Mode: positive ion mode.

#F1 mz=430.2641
86.0964:10 87.0441:35[C4H7O2+] 89.0597:72[C4H9O2+] 103.0389:100[C4H7O3+] 131.0702:15[C6H11O3+] 133.0859:54 147.0651:13[C6H11O4+] 175.0964:7[C8H15O4+] 177.1120:19[C8H17O4+] 191.0912:6[C8H15O5+] 196.0941:6 235.1177:7[C10H19O6+] 267.1672:11 270.1305:7 281.1597:7[C12H25O7+] 309.1777:9 316.1365:7 385.2068:22[C16H33O10+]
-> [M+NH4]+ of C18H36O10; best candidate, uncertain: CCOC(=O)COCCOCCOCCOCCOCCOCCOCCO. Likely class: Carboxylic acids and derivatives. Eluted at 2.4 min.
Structure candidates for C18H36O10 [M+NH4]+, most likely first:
- CCOC(=O)COCCOCCOCCOCCOCCOCCOCCO 67%
- COC(=O)CCOCCOCCOCCOCCOCCOCCOCCO 5%
- other 28%

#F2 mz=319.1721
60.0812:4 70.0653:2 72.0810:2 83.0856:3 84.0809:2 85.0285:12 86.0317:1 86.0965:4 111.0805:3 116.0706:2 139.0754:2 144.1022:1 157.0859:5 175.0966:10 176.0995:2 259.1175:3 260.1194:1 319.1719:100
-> By mass alone: 116.0706 C5H10NO2+, 111.0805 C7H11O+, 86.0965 C5H12N+, 85.0285 C4H5O2+, 84.0809 C5H10N+, 83.0856 C6H11+, 72.0810 C4H10N+, 70.0653 C4H8N+, 60.0812 C3H10N+. Possible markers: 86.0965 (leucine or isoleucine immonium), 85.0285 (the acylcarnitine marker), 70.0653 (proline immonium). Eluted at 2.3 min.

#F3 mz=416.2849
87.0441:5[C4H7O2+] 89.0597:100[C4H9O2+] 103.0389:4 131.0701:2 133.0859:76 134.0890:3 177.1120:24[C8H17O4+] 221.1386:4 283.1743:4 327.2010:3 371.2275:30[C16H35O9+] 372.2310:3 416.2854:5[C18H42NO9+ precursor]
-> Ion C18H42NO9+, likely [M+NH4]+ of C18H38O9; structure open. Likely class: Organooxygen compounds. Eluted at 2.3 min.
Structure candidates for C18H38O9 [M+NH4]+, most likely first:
- 3,6,9,12,15,18,21,24-octaoxahexacosan-1-ol, CCOCCOCCOCCOCCOCCOCCOCCOCCO 41%
- other 59%

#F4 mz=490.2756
86.0964:54[C5H12N+] 116.0705:43[C5H10NO2+] 150.0913:30[C9H12NO+] 164.1069:26[C10H14NO+] 180.1017:13[C10H14NO2+] 198.1122:22[C10H16NO3+] 212.1281:37[C11H18NO3+] 216.1231:73[C10H18NO4+] 230.1385:31[C11H20NO4+] 234.1335:15[C10H20NO5+] 263.1750:100[C15H23N2O2+] 291.1696:78 293.1847:21[C16H25N2O3+] 311.1957:37[C16H27N2O4+] 321.1805:17 329.2062:13[C16H29N2O5+] 339.1912:15[C17H27N2O5+] 406.2336:43[C21H32N3O5+]
-> Ion C22H40N3O9+, likely [M+H]+ of C22H39N3O9; structure open. A better scan would help confirm this. Eluted at 2.2 min.

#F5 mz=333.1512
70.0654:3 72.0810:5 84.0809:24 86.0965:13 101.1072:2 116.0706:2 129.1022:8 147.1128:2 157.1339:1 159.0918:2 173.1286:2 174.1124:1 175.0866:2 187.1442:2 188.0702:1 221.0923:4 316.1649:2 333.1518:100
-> Tentative formulas, best first: C11H21N6O6+ 0.62. The first would be C11H20N6O6 as [M+H]+. Under C11H21N6O6+: fragment formulas: 187.1442 C9H19N2O2+, 174.1124 C8H16NO3+, 173.1286 C8H17N2O2+, 157.1339 C8H17N2O+, 147.1128 C6H15N2O2+, 129.1022 C6H13N2O+, 116.0706 C5H10NO2+, 101.1072 C5H13N2+, 86.0965 C5H12N+, 84.0809 C5H10N+, 72.0810 C4H10N+, 70.0654 C4H8N+. Eluted at 2.3 min.

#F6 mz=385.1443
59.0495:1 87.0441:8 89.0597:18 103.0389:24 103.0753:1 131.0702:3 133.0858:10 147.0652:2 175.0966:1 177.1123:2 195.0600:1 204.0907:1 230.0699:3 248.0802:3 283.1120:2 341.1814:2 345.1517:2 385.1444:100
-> Reads as magnesium adduct ion (MgC15H25N2O8+). Eluted at 2.2 min.

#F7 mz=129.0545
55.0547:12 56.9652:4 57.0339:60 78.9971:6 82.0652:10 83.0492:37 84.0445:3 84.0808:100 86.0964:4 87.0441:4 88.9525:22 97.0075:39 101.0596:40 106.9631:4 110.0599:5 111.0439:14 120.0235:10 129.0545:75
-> Losses from the precursor: H2O to 111.0439, CO to 101.0596, CH2O2 to 83.0492, C2H2O3 to 55.0547. By mass alone: 111.0439 C6H7O2+, 101.0596 C5H9O2+, 83.0492 C5H7O+, 57.0339 C3H5O+, 55.0547 C4H7+. Eluted at 2.3 min.

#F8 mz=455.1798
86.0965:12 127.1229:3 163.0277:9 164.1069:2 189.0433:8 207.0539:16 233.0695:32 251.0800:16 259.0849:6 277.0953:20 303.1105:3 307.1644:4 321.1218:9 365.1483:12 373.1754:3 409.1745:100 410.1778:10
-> Reads as metal adduct ion. Eluted at 2.3 min.

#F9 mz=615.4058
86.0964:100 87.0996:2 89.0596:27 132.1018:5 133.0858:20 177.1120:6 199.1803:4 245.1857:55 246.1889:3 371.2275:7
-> By mass alone: 132.1018 C6H14NO2+, 89.0596 C4H9O2+, 86.0964 C5H12N+. Possible markers: 89.0596 (polyethylene glycol unit), 86.0964 (leucine or isoleucine immonium). Tentative formulas, best first: C28H59N2O12+ 0.24. Eluted at 2.3 min.

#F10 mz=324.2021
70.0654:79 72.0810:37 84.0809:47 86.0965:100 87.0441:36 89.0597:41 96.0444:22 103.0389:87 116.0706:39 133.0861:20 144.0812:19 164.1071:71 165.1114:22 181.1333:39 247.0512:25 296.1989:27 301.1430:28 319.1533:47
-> By mass alone: 116.0706 C5H10NO2+, 103.0389 C4H7O3+, 96.0444 C5H6NO+, 89.0597 C4H9O2+, 87.0441 C4H7O2+, 86.0965 C5H12N+, 84.0809 C5H10N+, 72.0810 C4H10N+, 70.0654 C4H8N+. Possible markers: 89.0597 (polyethylene glycol unit), 86.0965 (leucine or isoleucine immonium), 84.0809 (lysine or pipecolate immonium). Tentative formulas, best first: C14H30NO7+ 0.27. Eluted at 2.2 min.

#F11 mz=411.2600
70.0654:42[C4H8N+] 72.0810:11[C4H10N+] 86.0964:3 116.0705:16[C5H10NO2+] 171.1491:7[C9H19N2O+] 199.1437:2 213.1233:100[C10H17N2O3+] 214.1268:6 365.1483:3
-> [M+H]+ of C20H34N4O5; probably CC(C)C(N)C(=O)NC(C(=O)N1CCCC1C(=O)N1CCCC1C(=O)O)C(C)C or a near isomer. Likely class: Polypeptides. Eluted at 2.2 min.
Structure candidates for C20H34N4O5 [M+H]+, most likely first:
- CC(C)C(N)C(=O)NC(C(=O)N1CCCC1C(=O)N1CCCC1C(=O)O)C(C)C 76%
- other 24%

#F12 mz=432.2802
62.0604:6 86.0964:5 87.0441:7[C4H7O2+] 89.0597:100[C4H9O2+] 90.0629:2 103.0390:2 131.0702:2 133.0859:61 134.0891:2 177.1121:18[C8H17O4+] 221.1380:2 283.1751:2 327.2006:2 371.2275:19[C16H35O9+]
-> [M+NH4]+ of C18H38O10, probably Nonaethylene glycol, OCCOCCOCCOCCOCCOCCOCCOCCOCCO. Likely class: Organooxygen compounds. Eluted at 2.3 min.
Structure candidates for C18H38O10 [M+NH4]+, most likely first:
- Nonaethylene glycol, OCCOCCOCCOCCOCCOCCOCCOCCOCCO 86%
- other 14%

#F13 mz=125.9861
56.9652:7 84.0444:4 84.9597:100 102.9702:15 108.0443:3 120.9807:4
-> Reads as calcium adduct ion (CaC3H4NO2+). Eluted at 2.3 min.

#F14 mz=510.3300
70.0654:41[C4H8N+] 72.0810:15[C4H10N+] 116.0706:16[C5H10NO2+] 169.1335:3 171.1491:14[C9H19N2O+] 197.1283:4[C10H17N2O2+] 199.1440:14[C10H19N2O2+] 213.1234:100[C10H17N2O3+] 214.1267:5 312.1914:3
-> Tentatively CC(C)C(N)C(=O)NC(C(=O)NC(C(=O)N1CCCC1C(=O)N1CCCC1C(=O)O)C(C)C)C(C)C or a related isomer (C25H43N5O6, [M+H]+). Likely class: Polypeptides. Eluted at 2.4 min.
Structure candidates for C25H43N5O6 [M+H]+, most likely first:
- CC(C)C(N)C(=O)NC(C(=O)NC(C(=O)N1CCCC1C(=O)N1CCCC1C(=O)O)C(C)C)C(C)C 66%
- other 34%

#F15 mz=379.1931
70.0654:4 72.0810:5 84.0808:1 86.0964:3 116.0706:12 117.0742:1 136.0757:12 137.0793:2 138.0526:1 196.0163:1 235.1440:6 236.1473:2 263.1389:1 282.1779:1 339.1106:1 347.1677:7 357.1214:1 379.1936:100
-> Losses from the precursor: CH4O to 347.1677. By mass alone: 136.0757 C8H10NO+, 116.0706 C5H10NO2+, 86.0964 C5H12N+, 84.0808 C5H10N+, 72.0810 C4H10N+, 70.0654 C4H8N+. Possible markers: 136.0757 (tyrosine immonium), 86.0964 (leucine or isoleucine immonium), 70.0654 (proline immonium). Eluted at 2.2 min.

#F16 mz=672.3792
70.0654:23[C4H8N+] 116.0705:11[C5H10NO2+] 180.1017:2 197.1282:3 198.1123:4[C10H16NO3+] 213.1233:100[C10H17N2O3+] 214.1266:5 216.1231:10[C10H18NO4+] 249.1595:4 277.1540:3 279.1697:8[C15H23N2O3+] 297.1801:10[C15H25N2O4+] 307.1643:4[C16H23N2O4+] 312.1911:5[C15H26N3O4+] 315.1911:3 325.1751:7[C16H25N2O5+] 406.2334:5[C21H32N3O5+] 424.2438:3
-> Best ion formula, uncertain: C31H54N5O11+. Another ion of the same compound would help confirm this. Eluted at 2.4 min.

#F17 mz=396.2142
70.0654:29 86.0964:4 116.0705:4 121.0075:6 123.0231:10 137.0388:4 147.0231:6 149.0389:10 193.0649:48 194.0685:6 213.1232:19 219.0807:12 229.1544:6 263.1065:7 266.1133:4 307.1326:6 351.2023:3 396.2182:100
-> By mass alone: 116.0705 C5H10NO2+, 86.0964 C5H12N+, 70.0654 C4H8N+. Possible markers: 70.0654 (proline immonium). Eluted at 2.4 min.

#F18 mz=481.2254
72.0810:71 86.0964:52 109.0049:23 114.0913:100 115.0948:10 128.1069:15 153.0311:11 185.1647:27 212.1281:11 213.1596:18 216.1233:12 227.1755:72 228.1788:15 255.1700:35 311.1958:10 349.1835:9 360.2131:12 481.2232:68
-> By mass alone: 128.1069 C7H14NO+, 114.0913 C6H12NO+, 86.0964 C5H12N+, 72.0810 C4H10N+. Possible markers: 86.0964 (leucine or isoleucine immonium). Eluted at 2.2 min.

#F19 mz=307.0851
65.0389:4[C5H5+] 70.0654:4[C4H8N+] 86.0964:7 93.0335:6[C6H5O+] 107.0854:6[C8H11+] 120.0443:9[C7H6NO+] 122.0711:4[C6H8N3+] 123.0790:12[C6H9N3+•] 124.0869:37[C6H10N3+] 136.0392:11[C7H6NO2+] 138.0549:6[C7H8NO2+] 144.0807:11[C10H10N+] 148.0505:11[C7H6N3O+] 149.0961:4[C10H13O+] 184.0062:26[C7H6NO3S+] 204.0437:42[C6H10N3O3S+] 241.1081:16[C13H13N4O+] 307.0852:100[C13H15N4O3S+ precursor]
-> [M+H]+ of C13H14N4O3S, probably Cc1cc(C)nc(NS(=O)(=O)c2ccc(NC=O)cc2)n1. Likely class: Benzene and substituted derivatives. Eluted at 2.3 min.
Structure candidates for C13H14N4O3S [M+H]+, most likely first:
- Cc1cc(C)nc(NS(=O)(=O)c2ccc(NC=O)cc2)n1 71%
- other 29%

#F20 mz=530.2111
85.0396:34[C3H5N2O+] 86.0964:27[C5H12N+] 130.0651:56[C9H8N+] 136.0756:21[C8H10NO+] 144.0807:84[C10H10N+] 156.0806:50[C11H10N+] 159.0914:30[C10H11N2+] 159.1490:23[C8H19N2O+] 170.0600:36[C11H8NO+] 183.0916:25[C12H11N2+] 210.0911:93[C14H12NO+] 222.0915:20[C15H12NO+] 240.1018:96[C15H14NO2+] 258.1120:100[C15H16NO3+] 276.1225:36[C15H18NO4+] 351.1339:40[C20H19N2O4+] 476.1808:20[C26H26N3O6+] 494.1909:23[C26H28N3O7+]
-> Ion C26H32N3O9+, likely [M+H]+ of C26H31N3O9; structure open. Eluted at 2.3 min.
Structure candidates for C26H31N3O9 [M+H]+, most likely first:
- NC(Cc1cn(C2OC(CO)C(O)C(O)C2O)c2ccccc12)C(=O)NC(Cc1ccc(O)cc1)C(=O)O (in silico) 6%
- NC(Cc1c(C2OC(CO)C(O)C(O)C2O)[nH]c2ccccc12)C(=O)NC(Cc1ccc(O)cc1)C(=O)O (in silico) 5%
- other 89%

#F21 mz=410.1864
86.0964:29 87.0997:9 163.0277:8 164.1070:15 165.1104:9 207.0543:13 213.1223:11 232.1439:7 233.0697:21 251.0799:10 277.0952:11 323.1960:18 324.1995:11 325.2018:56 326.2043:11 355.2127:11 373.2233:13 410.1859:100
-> By mass alone: 164.1070 C10H14NO+, 86.0964 C5H12N+. Possible markers: 86.0964 (leucine or isoleucine immonium). Eluted at 2.3 min.

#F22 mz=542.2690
70.0653:21[C4H8N+] 72.0810:29[C4H10N+] 86.0965:42[C5H12N+] 116.0706:13[C5H10NO2+] 150.0911:26[C9H12NO+] 158.1050:44 195.1492:38[C11H19N2O+] 196.0965:14[C10H14NO3+] 213.1236:30[C10H17N2O3+] 213.1591:23[C11H21N2O2+] 237.1597:100[C13H21N2O2+] 244.1174:21[C11H18NO5+] 245.1860:21[C12H25N2O3+] 262.1281:51[C11H20NO6+] 359.1602:40 404.2184:21[C21H30N3O5+] 422.2285:16[C21H32N3O6+] 446.2284:40[C23H32N3O6+]
-> Best ion formula, uncertain: C25H40N3O10+. Another ion of the same compound would help confirm this. Eluted at 2.3 min.

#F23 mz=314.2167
59.0496:77[C3H7O+] 70.0654:7 72.0810:6 84.0808:3 86.0965:7 87.0440:3 89.0597:75[C4H9O2+] 103.0753:100[C5H11O2+] 104.0787:3 110.0713:3 116.0705:8 133.0858:43 147.1015:26[C7H15O3+] 177.1121:11 209.1382:2 253.1643:3 297.1900:31[C13H29O7+] 298.1934:2
-> [M+NH4]+ of C13H28O7, probably hexaethylene glycol monomethyl ether, COCCOCCOCCOCCOCCOCCO. Likely class: Organooxygen compounds. Eluted at 2.3 min.
Structure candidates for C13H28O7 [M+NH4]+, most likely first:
- hexaethylene glycol monomethyl ether, COCCOCCOCCOCCOCCOCCO 78%
- other 22%

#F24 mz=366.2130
70.0653:8[C4H8N+] 72.0811:9[C4H10N+] 84.0809:11[C5H10N+] 86.0965:44[C5H12N+] 110.0713:96[C5H8N3+] 116.0706:13[C5H10NO2+] 138.0661:12[C6H8N3O+] 157.1335:17[C8H17N2O+] 166.0613:7[C7H8N3O2+] 174.0764:5 178.1339:35[C10H16N3+] 206.1286:7[C11H16N3O+] 223.1555:98[C11H19N4O+] 224.1583:6 251.1501:100[C12H19N4O2+] 252.1516:7 347.1680:9 366.2174:8[C17H28N5O4+ precursor]
-> Ion C17H28N5O4+, likely [M+H]+ of C17H27N5O4; structure open. Likely class: Carboxylic acids and derivatives. Eluted at 2.2 min.
Structure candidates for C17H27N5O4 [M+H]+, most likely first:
- CCC(C)C(NC(=O)C(N)Cc1cnc[nH]1)C(=O)N1CCCC1C(=O)O 17%
- CC(C)CC(NC(=O)C(N)Cc1cnc[nH]1)C(=O)N1CCCC1C(=O)O 16%
- other 67%

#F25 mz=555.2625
70.0654:3 86.0965:4 116.0706:5 136.0756:2 212.1279:5 213.1224:2 230.1385:2 280.1172:8 281.1204:2 327.1701:8 328.1727:3 355.1652:5 356.1667:2 375.1914:5 376.1942:2 393.2092:45[C16H34NaO9+] 394.2122:5 555.2623:100[C22H44NaO14+ precursor]
-> Ion C22H44NaO14+, likely [M+Na]+ of C22H44O14; structure open. A better scan would help confirm this. Eluted at 2.2 min.
Structure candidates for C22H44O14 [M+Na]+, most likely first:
- OCCOCCOCCOCCOCCOCCOCCOCCOC1OC(CO)C(O)C(O)C1O (in silico) 13%
- other 87%

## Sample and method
Organism: Homo sapiens
Acquired on: Q Exactive
Study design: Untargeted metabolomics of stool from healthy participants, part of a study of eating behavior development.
Method: C18 RP-UHPLC, Q Exactive, positive mode
Material: stool
Extract: ethanol-water (9:1)
Clinical group: healthy
Study: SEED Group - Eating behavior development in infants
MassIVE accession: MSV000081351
